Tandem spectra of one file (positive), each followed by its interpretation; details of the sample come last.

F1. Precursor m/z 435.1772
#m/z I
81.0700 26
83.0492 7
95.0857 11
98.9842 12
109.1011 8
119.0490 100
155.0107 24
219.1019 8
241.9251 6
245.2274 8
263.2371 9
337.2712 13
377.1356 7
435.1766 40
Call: Tentative formulas, best first: C19H32O9P+, score 0.54. If right, neutral C19H31O9P, [M+H]+. If C19H32O9P+: assigned ions: 377.1356 C16H26O8P+, 245.2274 C18H29+, 219.1019 C13H15O3+, 155.0107 C3H8O5P+, 119.0490 C8H7O+, 109.1011 C8H13+, 98.9842 H4O4P+, 95.0857 C7H11+, 83.0492 C5H7O+, 81.0700 C6H9+. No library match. Retention time: 6.0 min.

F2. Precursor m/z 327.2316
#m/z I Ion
81.0699 11 C6H9+
91.0542 13 C7H7+
93.0702 12 C7H9+
95.0157 10
95.0854 11 C7H11+
105.0697 23 C8H9+
117.0697 12 C9H9+
119.0856 10 C9H11+
131.0859 23 C10H11+
143.0858 11 C11H11+
145.1015 23 C11H13+
286.3098 19
310.3093 100
327.2316 61 C22H31O2+ precursor
Call: Ion formula C22H31O2+; adduct and structure open. Retention time: 6.8 min.

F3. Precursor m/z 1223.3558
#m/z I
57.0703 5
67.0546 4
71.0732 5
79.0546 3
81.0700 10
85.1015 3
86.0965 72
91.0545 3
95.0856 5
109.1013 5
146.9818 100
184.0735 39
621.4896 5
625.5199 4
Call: Low-mass fragments fit 109.1013 C8H13+, 86.0965 C5H12N+, 81.0700 C6H9+, 57.0703 C4H9+. Formula: undetermined. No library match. Retention time: 7.4 min.

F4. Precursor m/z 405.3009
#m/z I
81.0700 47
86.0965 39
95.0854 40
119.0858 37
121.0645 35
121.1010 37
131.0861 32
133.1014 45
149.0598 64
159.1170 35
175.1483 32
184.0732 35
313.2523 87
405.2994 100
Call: Low-mass fragments fit 159.1170 C12H15+, 133.1014 C10H13+, 131.0861 C10H11+, 121.1010 C9H13+, 119.0858 C9H11+, 95.0854 C7H11+, 86.0965 C5H12N+, 81.0700 C6H9+. Formula: undetermined. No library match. Retention time: 7.5 min.
